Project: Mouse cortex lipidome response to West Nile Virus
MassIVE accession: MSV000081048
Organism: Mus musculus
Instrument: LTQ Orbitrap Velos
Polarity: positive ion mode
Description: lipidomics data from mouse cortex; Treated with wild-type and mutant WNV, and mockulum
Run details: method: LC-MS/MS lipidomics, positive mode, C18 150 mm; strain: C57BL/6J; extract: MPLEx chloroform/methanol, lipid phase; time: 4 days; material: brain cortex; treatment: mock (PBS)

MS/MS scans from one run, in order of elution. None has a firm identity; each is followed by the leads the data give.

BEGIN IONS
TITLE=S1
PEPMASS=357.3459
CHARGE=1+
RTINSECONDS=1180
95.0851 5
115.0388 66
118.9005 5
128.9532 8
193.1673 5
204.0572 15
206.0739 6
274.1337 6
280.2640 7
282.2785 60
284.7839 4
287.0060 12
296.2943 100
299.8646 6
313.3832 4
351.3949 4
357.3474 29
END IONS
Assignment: Tentative composition C21H45N2O2+.
Peaks: 95.0851 C7H11+ | 280.2640 C18H34NO+ (C3H11NO lost) | 282.2785 C18H36NO+ (C3H9NO lost) | 296.2943 C19H38NO+ (C2H7NO lost) | 357.3474 C21H45N2O2+ (precursor)
Candidates for C21H44N2O2 [M+H]+, with the chance of each: 0.43 3-(hexadecanoylamino)-N,N-dimethylpropan-1-amine oxide, CCCCCCCCCCCCCCCC(=O)NCCC[N+](C)(C)[O-] | 0.57 other

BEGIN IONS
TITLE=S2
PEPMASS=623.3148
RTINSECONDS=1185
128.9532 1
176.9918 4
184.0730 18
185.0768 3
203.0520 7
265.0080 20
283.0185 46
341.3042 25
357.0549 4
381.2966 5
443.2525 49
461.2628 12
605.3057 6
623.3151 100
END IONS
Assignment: Precursor loses H2O to 605.3057, C6H10O5 to 461.2628, C6H12O6 to 443.2525. Tentative formulas, best first: C27H53NaO12P+ (score 0.56, explains 94%). The first would be C27H53O12P as [M+Na]+. Assuming C27H53NaO12P+: peaks explained: 605.3057 C27H51NaO11P+, 461.2628 C21H43NaO7P+, 443.2525 C21H41NaO6P+, 381.2966 C21H42NaO4+, 357.0549 C9H19NaO11P+, 341.3042 C21H41O3+, 283.0185 C6H13NaO9P+, 265.0080 C6H11NaO8P+, 203.0520 C6H12NaO6+, 176.9918 C3H7NaO5P+.

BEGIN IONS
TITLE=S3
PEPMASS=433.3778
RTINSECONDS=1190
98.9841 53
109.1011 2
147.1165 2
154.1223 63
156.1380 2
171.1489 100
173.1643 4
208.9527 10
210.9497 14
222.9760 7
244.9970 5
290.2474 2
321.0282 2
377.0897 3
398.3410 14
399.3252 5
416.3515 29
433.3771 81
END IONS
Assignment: Tentative composition C27H49N2O2+.
Peaks: 154.1223 C9H16NO+ | 171.1489 C9H19N2O+ | 398.3410 C27H44NO+ (H2O + NH3 lost) | 416.3515 C27H46NO2+ (NH3 lost) | 433.3771 C27H49N2O2+ (precursor)

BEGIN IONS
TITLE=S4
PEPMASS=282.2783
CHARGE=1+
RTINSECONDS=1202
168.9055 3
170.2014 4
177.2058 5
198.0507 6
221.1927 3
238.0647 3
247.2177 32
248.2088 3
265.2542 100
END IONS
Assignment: Tentative composition C18H36NO+.

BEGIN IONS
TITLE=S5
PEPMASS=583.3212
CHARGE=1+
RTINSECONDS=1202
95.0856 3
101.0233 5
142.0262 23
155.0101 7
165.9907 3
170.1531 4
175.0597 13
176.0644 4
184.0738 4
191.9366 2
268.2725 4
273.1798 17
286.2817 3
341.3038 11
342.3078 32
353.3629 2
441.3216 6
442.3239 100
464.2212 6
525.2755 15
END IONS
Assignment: Ion C27H52O11P+, likely [M+H]+ of C27H51O11P; structure open.

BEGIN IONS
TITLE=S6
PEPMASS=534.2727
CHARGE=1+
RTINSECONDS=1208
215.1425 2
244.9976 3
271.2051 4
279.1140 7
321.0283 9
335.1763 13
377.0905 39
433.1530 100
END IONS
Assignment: Tentative formulas, best first: C25H46NO7P2+ (score 0.47, explains 100%).

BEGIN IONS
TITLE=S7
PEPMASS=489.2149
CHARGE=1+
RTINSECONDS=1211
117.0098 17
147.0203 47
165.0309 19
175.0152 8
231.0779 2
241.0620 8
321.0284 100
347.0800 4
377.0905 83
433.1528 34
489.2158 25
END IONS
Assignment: Precursor loses C4H8 to 433.1528. Tentative formulas, best first: C23H39O7P2+ (score 0.36, explains 98%).

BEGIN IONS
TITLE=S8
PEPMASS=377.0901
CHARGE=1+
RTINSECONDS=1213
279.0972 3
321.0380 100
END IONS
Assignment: Probably not a sample metabolite as such: calcium adduct ion, CaC17H21O7+. A better scan would help confirm this.

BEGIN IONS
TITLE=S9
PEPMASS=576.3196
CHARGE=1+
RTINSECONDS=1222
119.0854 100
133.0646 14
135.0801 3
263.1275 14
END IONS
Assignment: Tentative formulas, best first: C24H50NO14+ (score 0.51, explains 96%). The first would be C24H46O14 as [M+NH4]+. Assuming C24H50NO14+: assigned ions: 263.1275 C15H19O4+, 133.0646 C9H9O+, 119.0854 C9H11+.

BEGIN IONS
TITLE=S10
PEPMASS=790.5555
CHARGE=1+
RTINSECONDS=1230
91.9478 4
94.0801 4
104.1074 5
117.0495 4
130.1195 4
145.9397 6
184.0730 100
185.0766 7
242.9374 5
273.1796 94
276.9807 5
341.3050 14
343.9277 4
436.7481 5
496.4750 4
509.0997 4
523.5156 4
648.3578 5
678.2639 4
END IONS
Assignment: Tentative composition C42H81NO10P+.
Peaks: 104.1074 C5H14NO+ | 184.0730 C5H15NO4P+ | 341.3050 C21H41O3+

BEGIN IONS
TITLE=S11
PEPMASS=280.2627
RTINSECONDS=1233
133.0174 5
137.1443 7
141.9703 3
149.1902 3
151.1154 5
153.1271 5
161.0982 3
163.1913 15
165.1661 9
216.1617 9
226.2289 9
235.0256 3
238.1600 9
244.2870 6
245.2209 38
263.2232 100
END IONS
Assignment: Tentative composition C18H34NO+.

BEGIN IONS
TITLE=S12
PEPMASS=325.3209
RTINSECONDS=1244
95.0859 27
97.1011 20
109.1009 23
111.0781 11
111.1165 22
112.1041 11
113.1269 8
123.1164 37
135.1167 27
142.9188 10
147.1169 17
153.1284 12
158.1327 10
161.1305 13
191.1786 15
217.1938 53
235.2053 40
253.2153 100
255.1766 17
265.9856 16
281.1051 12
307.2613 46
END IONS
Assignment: Fragments with one fitting formula: 123.1164 C9H15+, 111.1165 C8H15+, 109.1009 C8H13+, 97.1011 C7H13+, 95.0859 C7H11+.

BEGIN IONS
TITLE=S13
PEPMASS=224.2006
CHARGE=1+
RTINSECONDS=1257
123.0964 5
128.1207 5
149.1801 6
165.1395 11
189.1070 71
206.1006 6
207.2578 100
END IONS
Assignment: The ion is C14H26NO+. A better scan would help confirm this. Some main peaks are unassigned, so the spectrum may be mixed.

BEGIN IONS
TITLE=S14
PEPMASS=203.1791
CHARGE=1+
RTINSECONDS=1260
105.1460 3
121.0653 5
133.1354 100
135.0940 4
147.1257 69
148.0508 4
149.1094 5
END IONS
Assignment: The ion is C15H23+. A better scan would help confirm this. Some main peaks are unassigned, so the spectrum may be mixed.

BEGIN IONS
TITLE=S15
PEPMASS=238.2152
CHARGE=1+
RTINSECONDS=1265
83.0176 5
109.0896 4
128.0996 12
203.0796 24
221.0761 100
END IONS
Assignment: The ion is C15H28NO+. A better scan would help confirm this. Some main peaks are unassigned, so the spectrum may be mixed.

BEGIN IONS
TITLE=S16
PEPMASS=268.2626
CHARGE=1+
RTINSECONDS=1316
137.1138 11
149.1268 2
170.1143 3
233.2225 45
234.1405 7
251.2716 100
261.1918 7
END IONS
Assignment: The ion is C17H34NO+. A better scan would help confirm this. Some main peaks are unassigned, so the spectrum may be mixed.

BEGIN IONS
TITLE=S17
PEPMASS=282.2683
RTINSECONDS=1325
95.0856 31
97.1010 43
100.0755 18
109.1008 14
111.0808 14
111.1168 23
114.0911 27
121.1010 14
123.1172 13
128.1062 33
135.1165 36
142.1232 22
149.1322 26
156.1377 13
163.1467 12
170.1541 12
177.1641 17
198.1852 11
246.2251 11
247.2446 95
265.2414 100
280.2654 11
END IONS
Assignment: Precursor loses NH3 to 265.2414.

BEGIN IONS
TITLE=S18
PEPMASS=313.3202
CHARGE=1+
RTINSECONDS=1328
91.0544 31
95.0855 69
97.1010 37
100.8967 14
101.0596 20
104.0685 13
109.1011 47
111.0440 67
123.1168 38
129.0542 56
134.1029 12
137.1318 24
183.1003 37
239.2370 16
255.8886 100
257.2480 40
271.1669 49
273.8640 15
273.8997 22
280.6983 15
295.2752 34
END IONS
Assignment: Fragments with one fitting formula: 111.0440 C6H7O2+, 109.1011 C8H13+, 101.0596 C5H9O2+, 97.1010 C7H13+, 95.0855 C7H11+, 91.0544 C7H7+.

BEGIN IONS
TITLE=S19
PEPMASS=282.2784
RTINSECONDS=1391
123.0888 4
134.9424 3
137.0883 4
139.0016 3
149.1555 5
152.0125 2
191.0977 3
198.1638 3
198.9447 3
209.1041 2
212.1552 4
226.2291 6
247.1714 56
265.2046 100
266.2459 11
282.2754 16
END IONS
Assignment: Tentative composition C18H36NO+. Some main peaks are unassigned, so the spectrum may be mixed.

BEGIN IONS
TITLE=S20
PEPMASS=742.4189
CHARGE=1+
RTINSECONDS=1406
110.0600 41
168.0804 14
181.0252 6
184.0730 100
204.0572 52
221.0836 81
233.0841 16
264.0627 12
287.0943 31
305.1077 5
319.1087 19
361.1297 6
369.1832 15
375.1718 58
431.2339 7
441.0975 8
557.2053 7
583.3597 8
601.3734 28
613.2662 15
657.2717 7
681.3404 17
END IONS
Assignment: Fragments with one fitting formula: 110.0600 C6H8NO+.

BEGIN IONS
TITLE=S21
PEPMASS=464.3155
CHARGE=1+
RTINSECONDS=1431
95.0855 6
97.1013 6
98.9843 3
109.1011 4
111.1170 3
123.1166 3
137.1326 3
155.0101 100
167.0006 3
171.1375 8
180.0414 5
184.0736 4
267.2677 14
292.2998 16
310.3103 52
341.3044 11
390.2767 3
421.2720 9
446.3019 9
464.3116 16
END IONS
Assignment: Fragments with one fitting formula: 97.1013 C7H13+, 95.0855 C7H11+.

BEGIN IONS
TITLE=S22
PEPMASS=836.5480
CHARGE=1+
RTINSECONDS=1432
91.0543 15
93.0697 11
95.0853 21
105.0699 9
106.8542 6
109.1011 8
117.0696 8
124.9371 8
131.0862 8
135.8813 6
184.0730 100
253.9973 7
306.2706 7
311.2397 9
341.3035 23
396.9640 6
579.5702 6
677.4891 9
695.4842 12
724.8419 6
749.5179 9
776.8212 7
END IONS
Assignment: Fragments with one fitting formula: 131.0862 C10H11+, 117.0696 C9H9+, 109.1011 C8H13+, 105.0699 C8H9+, 95.0853 C7H11+, 93.0697 C7H9+, 91.0543 C7H7+.
